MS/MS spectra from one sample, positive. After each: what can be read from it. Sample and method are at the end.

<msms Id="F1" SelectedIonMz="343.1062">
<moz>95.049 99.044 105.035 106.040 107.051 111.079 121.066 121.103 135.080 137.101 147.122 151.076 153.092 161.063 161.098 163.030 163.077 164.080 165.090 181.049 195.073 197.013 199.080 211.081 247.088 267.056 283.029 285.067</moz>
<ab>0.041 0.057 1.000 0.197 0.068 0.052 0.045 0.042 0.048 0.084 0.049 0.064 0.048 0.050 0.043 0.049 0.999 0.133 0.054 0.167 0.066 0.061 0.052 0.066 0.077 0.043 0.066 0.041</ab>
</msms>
C15H19O9+; most likely C15H20O10 as [M+H-H2O]+. No structure assigned. This scan alone may not settle the call. Confidence 0.73. Observed at 226 s.
Fragment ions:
- 95.049: C6H7O+
- 99.044: C5H7O2+
- 105.035: C7H5O+
- 107.051: C7H7O+
- 111.079: C7H11O+
- 121.066: C8H9O+
- 121.103: C9H13+
- 135.080: C9H11O+
- 151.076: C9H11O2+
- 153.092: C9H13O2+
- 161.098: C11H13O+
- 163.077: C10H11O2+
- 165.090: C10H13O2+
- 181.049: C9H9O4+
- 211.081: C7H15O7+
Candidates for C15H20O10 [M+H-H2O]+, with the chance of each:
- 24% COc1cc(C(=O)OCC2OC(O)C(O)C(O)C2O)cc(OC)c1O
- 7% Benzoic acid + 1O, 2MeO, O-Hex, COc1cc(C(=O)OC2OC(CO)C(O)C(O)C2O)cc(OC)c1O
- 4% COc1cc(C(=O)OC2C(O)OC(CO)C(O)C2O)cc(OC)c1O
- 3% COc1cc(C(=O)OC2C(O)C(O)OC(CO)C2O)cc(OC)c1O (in silico)
- 62% something else

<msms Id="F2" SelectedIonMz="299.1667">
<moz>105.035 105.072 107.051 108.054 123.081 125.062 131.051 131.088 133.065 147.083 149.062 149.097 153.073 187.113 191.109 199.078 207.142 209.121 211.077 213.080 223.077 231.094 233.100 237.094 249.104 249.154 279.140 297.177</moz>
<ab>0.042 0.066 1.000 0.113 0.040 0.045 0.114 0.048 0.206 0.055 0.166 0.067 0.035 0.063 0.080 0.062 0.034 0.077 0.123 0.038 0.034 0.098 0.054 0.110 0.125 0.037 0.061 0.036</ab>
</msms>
C19H23O3+; most likely C19H22O3 as [M+H]+. No structure assigned. Confidence 0.80. Observed at 218 s.
Fragment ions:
- 105.035: C7H5O+
- 105.072: C8H9+
- 107.051: C7H7O+
- 123.081: C8H11O+
- 125.062: C7H9O2+
- 131.051: C9H7O+
- 131.088: C10H11+
- 133.065: C9H9O+
- 149.062: C9H9O2+
- 149.097: C10H13O+
- 187.113: C13H15O+
- 191.109: C12H15O2+
- 199.078: C13H11O2+
- 209.121: C12H17O3+
- 211.077: C14H11O2+
- 233.100: C17H13O+
- 237.094: C16H13O2+

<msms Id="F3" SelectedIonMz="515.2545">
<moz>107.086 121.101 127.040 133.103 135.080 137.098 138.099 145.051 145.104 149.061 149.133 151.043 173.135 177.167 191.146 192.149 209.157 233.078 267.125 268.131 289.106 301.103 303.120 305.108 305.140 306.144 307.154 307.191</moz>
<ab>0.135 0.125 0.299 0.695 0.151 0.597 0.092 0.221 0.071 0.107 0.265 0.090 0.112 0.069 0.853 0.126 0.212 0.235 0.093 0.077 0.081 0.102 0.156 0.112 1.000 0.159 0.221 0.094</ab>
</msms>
C25H39O11+; most likely C25H38O11 as [M+H]+. No structure assigned. Confidence 0.85. Observed at 229 s.
Fragment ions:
- 107.086: C8H11+
- 121.101: C9H13+
- 127.040: C6H7O3+
- 133.103: C10H13+
- 135.080: C9H11O+
- 137.098: C9H13O+
- 145.051: C6H9O4+
- 145.104: C11H13+
- 149.061: C9H9O2+
- 149.133: C11H17+
- 173.135: C13H17+
- 177.167: C13H21+
- 191.146: C13H19O+
- 209.157: C13H21O2+
- 267.125: C14H19O5+
- 305.108: C9H21O11+
- 305.140: C17H21O5+
- 307.154: C17H23O5+
- 307.191: C18H27O4+
Candidates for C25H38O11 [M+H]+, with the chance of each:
- 12% CC1=CC(=O)CC(C)(C)C1C=CC(C)OC1OC(CO)C(O)C(OC(=O)CC(C)(O)CC(=O)O)C1O (in silico)
- 4% CC1=CC(=O)CC(C)(C)C1C=CC(C)OC1OC(COC(=O)CC(C)(O)CC(=O)O)C(O)C(O)C1O (in silico)
- 84% something else

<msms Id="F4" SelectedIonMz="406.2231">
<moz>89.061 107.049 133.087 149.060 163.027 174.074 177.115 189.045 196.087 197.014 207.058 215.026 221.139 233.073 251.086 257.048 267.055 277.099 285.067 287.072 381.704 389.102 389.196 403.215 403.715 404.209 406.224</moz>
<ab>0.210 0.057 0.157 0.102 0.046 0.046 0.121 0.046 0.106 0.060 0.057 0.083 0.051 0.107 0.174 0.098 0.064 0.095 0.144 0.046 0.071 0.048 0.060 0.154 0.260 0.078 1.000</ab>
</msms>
Losses from the precursor: NH3 to 389.196. By mass alone: 89.061 C4H9O2+. Observed at 221 s.

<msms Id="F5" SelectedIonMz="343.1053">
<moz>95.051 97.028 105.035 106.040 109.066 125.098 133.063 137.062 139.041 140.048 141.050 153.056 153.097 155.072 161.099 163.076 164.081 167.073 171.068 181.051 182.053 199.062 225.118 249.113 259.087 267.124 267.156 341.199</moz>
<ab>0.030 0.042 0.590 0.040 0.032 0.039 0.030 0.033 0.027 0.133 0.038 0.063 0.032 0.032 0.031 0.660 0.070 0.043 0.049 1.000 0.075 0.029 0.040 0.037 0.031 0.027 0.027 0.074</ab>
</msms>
[M+H-H2O]+ of C15H20O10; a weak lead is COc1cc(C(=O)OCC2OC(O)C(O)C(O)C2O)cc(OC)c1O or something close to it. Confidence 0.51. Observed at 199 s.
Fragment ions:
- 97.028: C5H5O2+
- 105.035: C7H5O+
- 153.056: C8H9O3+
- 163.076: C10H11O2+
- 167.073: C9H11O3+
- 171.068: C8H11O4+
- 181.051: C9H9O4+
Candidates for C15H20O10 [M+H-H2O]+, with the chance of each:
- 30% COc1cc(C(=O)OCC2OC(O)C(O)C(O)C2O)cc(OC)c1O
- 8% Benzoic acid + 1O, 2MeO, O-Hex, COc1cc(C(=O)OC2OC(CO)C(O)C(O)C2O)cc(OC)c1O
- 5% COc1cc(C(=O)OC2C(O)OC(CO)C(O)C2O)cc(OC)c1O
- 4% COc1cc(C(=O)OC2C(O)C(O)OC(CO)C2O)cc(OC)c1O (in silico)
- 53% something else

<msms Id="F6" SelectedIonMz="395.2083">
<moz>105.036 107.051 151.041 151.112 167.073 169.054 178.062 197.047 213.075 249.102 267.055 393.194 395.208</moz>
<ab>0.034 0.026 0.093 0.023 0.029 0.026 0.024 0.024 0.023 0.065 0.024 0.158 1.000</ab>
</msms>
Ranked ion formulas (unconfirmed): C22H27N4O3+ 0.45. Observed at 216 s.

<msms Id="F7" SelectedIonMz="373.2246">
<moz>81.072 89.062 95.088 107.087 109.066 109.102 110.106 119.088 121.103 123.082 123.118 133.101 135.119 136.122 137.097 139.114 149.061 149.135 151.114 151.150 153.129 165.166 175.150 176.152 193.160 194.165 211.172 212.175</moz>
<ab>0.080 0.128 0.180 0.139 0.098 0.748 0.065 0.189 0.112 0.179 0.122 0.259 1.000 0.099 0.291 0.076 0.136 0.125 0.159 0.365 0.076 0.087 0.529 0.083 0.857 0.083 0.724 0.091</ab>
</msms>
C19H33O7+; most likely C19H32O7 as [M+H]+. No structure assigned. Likely class: Fatty Acyls. Confidence 0.97. Observed at 216 s.
Fragment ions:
- 81.072: C6H9+
- 89.062: C4H9O2+
- 95.088: C7H11+
- 107.087: C8H11+
- 109.066: C7H9O+
- 109.102: C8H13+
- 119.088: C9H11+
- 121.103: C9H13+
- 123.082: C8H11O+
- 123.118: C9H15+
- 133.101: C10H13+
- 135.119: C10H15+
- 137.097: C9H13O+
- 139.114: C9H15O+
- 149.061: C9H9O2+
- 149.135: C11H17+
- 151.114: C10H15O+
- 151.150: C11H19+
- 153.129: C10H17O+
- 165.166: C12H21+
- 175.150: C13H19+
- 193.160: C13H21O+
- 211.172: C13H23O2+
Candidates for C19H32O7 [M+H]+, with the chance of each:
- 12% CC1=CC(=O)CC(C)(C)C1CCC(C)OC1OC(CO)C(O)C(O)C1O
- 88% something else

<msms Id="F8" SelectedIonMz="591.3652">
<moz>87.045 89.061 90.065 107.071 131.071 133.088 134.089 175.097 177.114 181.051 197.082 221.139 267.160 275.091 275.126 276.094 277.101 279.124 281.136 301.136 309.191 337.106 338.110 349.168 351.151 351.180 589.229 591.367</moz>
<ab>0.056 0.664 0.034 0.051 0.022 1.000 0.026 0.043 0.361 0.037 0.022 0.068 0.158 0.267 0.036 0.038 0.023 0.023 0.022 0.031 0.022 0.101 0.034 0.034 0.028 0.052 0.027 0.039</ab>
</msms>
[M+H]+ of C26H54O14; best candidate, uncertain: HO-PEG13-OH, OCCOCCOCCOCCOCCOCCOCCOCCOCCOCCOCCOCCOCCO. Likely class: Organooxygen compounds. This scan alone may not settle the call. Confidence 0.68. Observed at 203 s.
Fragment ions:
- 87.045: C4H7O2+
- 89.061: C4H9O2+
- 107.071: C4H11O3+
- 133.088: C6H13O3+
- 175.097: C8H15O4+
- 177.114: C8H17O4+
- 221.139: C10H21O5+
- 267.160: C15H23O4+
- 275.091: C15H15O5+
- 591.367: precursor
Candidates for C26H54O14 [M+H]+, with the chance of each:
- 68% HO-PEG13-OH, OCCOCCOCCOCCOCCOCCOCCOCCOCCOCCOCCOCCOCCO
- 32% something else

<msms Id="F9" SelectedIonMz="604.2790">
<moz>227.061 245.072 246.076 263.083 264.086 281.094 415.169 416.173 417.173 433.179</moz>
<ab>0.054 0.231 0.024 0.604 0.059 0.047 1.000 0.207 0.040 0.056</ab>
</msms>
C30H39N5NaO7+; most likely C30H39N5O7 as [M+Na]+. No structure assigned. This ion alone may not settle the call. Confidence 0.71. Observed at 213 s.

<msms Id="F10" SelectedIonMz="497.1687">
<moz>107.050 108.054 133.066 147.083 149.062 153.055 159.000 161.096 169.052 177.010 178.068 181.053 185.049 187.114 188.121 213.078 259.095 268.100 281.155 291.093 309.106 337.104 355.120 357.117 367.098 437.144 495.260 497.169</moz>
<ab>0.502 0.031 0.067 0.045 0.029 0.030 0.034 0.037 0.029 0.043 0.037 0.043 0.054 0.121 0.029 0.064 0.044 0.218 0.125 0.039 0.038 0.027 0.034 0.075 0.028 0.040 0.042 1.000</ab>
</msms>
Tentative composition C21H30NaO12+. This scan alone may not settle the call. Confidence 0.65. Observed at 216 s.
Fragment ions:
- 107.050: C7H7O+
- 133.066: C9H9O+
- 147.083: C10H11O+
- 149.062: C9H9O2+
- 169.052: C8H9O4+
- 187.114: C13H15O+
- 213.078: C10H13O5+
- 291.093: C8H19O11+
- 367.098: C15H20NaO9+
- 437.144: C19H26NaO10+
- 497.169: precursor

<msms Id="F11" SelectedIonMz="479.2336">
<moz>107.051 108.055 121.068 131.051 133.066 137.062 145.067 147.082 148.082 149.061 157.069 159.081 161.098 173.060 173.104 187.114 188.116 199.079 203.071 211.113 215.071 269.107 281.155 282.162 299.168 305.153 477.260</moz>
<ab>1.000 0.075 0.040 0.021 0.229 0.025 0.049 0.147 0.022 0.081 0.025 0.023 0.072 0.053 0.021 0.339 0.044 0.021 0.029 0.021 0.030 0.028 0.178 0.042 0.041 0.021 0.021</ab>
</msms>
[M+H]+ of C25H34O9; a weak lead is OCC1OC(OC(CCc2ccc(O)cc2)CC(O)CCc2ccc(O)cc2)C(O)C(O)C1O or something close to it. Likely class: Diarylheptanoids. Confidence 0.51. Observed at 218 s.
Fragment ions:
- 107.051: C7H7O+
- 133.066: C9H9O+
- 145.067: C10H9O+
- 147.082: C10H11O+
- 149.061: C9H9O2+
- 161.098: C11H13O+
- 173.060: C11H9O2+
- 187.114: C13H15O+
- 281.155: C19H21O2+
- 299.168: C19H23O3+
Candidates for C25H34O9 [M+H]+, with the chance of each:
- 32% OCC1OC(OC(CCc2ccc(O)cc2)CC(O)CCc2ccc(O)cc2)C(O)C(O)C1O
- 4% OCC1OC(OC(CCc2ccc(O)cc2)C(O)CCCc2ccc(O)cc2)C(O)C(O)C1O
- 64% something else

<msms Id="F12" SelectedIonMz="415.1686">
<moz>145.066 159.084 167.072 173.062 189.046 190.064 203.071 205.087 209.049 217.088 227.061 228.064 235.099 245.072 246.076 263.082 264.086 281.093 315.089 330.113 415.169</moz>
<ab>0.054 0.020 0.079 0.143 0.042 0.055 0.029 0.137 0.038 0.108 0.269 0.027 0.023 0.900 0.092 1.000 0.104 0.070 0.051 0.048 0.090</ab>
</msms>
Reads as metal adduct ion. Confidence 0.81. Observed at 211 s.

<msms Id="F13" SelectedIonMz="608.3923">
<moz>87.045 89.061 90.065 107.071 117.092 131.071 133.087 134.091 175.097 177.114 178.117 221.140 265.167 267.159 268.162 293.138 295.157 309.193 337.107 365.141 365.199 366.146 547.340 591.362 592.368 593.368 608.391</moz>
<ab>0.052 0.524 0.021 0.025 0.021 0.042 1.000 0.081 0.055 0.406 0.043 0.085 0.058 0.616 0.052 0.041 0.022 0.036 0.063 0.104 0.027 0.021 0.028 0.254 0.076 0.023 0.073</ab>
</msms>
[M+NH4]+ of C26H54O14; best candidate, uncertain: HO-PEG13-OH, OCCOCCOCCOCCOCCOCCOCCOCCOCCOCCOCCOCCOCCO. Likely class: Organooxygen compounds. Confidence 0.62. Observed at 203 s.
Fragment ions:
- 87.045: C4H7O2+
- 89.061: C4H9O2+
- 131.071: C6H11O3+
- 133.087: C6H13O3+
- 175.097: C8H15O4+
- 177.114: C8H17O4+
- 221.140: C10H21O5+
- 265.167: C12H25O6+
- 267.159: C15H23O4+
- 293.138: C16H21O5+
- 591.362: C26H55O14+
- 608.391: precursor
Candidates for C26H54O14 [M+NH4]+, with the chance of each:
- 62% HO-PEG13-OH, OCCOCCOCCOCCOCCOCCOCCOCCOCCOCCOCCOCCOCCO
- 38% something else

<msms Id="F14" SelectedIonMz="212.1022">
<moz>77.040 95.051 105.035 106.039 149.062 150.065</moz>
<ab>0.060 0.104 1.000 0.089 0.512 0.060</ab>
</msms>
[M+H]+ of C11H14O4; best candidate, uncertain: 2-(2-Hydroxyethoxy)ethyl benzoate, O=C(OCCOCCO)c1ccccc1. Likely class: Benzene and substituted derivatives. The selected precursor is its M+1 isotope peak. Confidence 0.65. Observed at 224 s.

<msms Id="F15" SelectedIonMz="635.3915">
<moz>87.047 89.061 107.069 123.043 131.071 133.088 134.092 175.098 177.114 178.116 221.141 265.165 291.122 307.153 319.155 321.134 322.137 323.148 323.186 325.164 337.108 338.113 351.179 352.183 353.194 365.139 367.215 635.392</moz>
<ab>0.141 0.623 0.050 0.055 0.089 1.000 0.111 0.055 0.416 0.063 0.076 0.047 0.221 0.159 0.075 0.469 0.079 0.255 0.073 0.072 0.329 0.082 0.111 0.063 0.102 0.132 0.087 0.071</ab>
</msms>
Likely HO-PEG14-OH, OCCOCCOCCOCCOCCOCCOCCOCCOCCOCCOCCOCCOCCOCCO (C28H58O15, [M+H]+). Likely class: Organooxygen compounds. Confidence 0.79. Observed at 208 s.
Fragment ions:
- 89.061: C4H9O2+
- 107.069: C4H11O3+
- 131.071: C6H11O3+
- 133.088: C6H13O3+
- 175.098: C8H15O4+
- 177.114: C8H17O4+
- 221.141: C10H21O5+
- 265.165: C12H25O6+
- 291.122: C16H19O5+
- 319.155: C18H23O5+
- 321.134: C17H21O6+
- 323.186: C18H27O5+
- 635.392: precursor
Candidates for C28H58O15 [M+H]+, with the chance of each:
- 79% HO-PEG14-OH, OCCOCCOCCOCCOCCOCCOCCOCCOCCOCCOCCOCCOCCOCCO
- 21% something else

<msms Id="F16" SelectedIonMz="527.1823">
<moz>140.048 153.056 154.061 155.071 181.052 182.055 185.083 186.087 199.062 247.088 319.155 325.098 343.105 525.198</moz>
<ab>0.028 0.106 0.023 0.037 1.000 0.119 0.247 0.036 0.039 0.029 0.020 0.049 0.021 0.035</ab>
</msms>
[M+H]+ of C24H30O13; a weak lead is COc1cc(C(=O)OCC2OC(Oc3cc(OC)c(OC)c(OC)c3)C(O)C(O)C2O)cc(OC)c1O or something close to it. Likely class: Tannins. Confidence 0.53. Observed at 226 s.
Fragment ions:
- 153.056: C8H9O3+
- 181.052: C9H9O4+
- 185.083: C9H13O4+
- 325.098: C15H17O8+
Candidates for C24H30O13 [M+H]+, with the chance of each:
- 12% COc1cc(C(=O)OCC2OC(Oc3cc(OC)c(OC)c(OC)c3)C(O)C(O)C2O)cc(OC)c1O
- 4% COc1cc(OC)c(OC2OC(COC(=O)c3cc(OC)c(O)c(OC)c3)C(O)C(O)C2O)c(OC)c1 (in silico)
- 84% something else

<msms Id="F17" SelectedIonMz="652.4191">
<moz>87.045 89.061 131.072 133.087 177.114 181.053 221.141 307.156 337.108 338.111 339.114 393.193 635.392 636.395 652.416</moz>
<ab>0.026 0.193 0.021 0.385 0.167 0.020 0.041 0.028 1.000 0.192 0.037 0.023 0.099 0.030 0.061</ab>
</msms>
Tentative composition C28H62NO15+. Observed at 208 s.

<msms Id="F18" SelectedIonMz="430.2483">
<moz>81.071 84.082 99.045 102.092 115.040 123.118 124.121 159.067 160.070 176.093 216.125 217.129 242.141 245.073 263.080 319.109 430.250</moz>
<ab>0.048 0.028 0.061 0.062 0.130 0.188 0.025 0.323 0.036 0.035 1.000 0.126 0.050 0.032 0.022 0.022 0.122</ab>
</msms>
Likely COC(=O)CCC(=O)OCCN1C(C)(C)CC(OC(=O)CCC(=O)OC)CC1(C)C (C21H35NO8, [M+H]+). Likely class: Carboxylic acids and derivatives. Confidence 0.78. Observed at 206 s.
Fragment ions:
- 81.071: C6H9+
- 99.045: C5H7O2+
- 102.092: C5H12NO+
- 115.040: C5H7O3+
- 123.118: C9H15+
- 159.067: C7H11O4+
- 216.125: C10H18NO4+
- 242.141: C12H20NO4+
- 430.250: precursor
Candidates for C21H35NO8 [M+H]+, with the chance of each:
- 78% COC(=O)CCC(=O)OCCN1C(C)(C)CC(OC(=O)CCC(=O)OC)CC1(C)C
- 22% something else

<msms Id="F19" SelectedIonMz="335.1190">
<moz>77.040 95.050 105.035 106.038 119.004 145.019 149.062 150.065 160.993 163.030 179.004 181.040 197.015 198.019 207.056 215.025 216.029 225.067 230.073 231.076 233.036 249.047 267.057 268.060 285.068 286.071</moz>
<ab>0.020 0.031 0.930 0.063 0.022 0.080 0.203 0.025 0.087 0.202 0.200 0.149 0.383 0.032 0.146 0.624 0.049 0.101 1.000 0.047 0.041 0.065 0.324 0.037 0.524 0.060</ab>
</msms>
Losses from the precursor: C5H8 to 267.057. Ranked ion formulas (unconfirmed): C15H19N4O3S+ 0.12. Observed at 223 s.

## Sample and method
Organism: Homo sapiens
Acquired on: maXis
Preparation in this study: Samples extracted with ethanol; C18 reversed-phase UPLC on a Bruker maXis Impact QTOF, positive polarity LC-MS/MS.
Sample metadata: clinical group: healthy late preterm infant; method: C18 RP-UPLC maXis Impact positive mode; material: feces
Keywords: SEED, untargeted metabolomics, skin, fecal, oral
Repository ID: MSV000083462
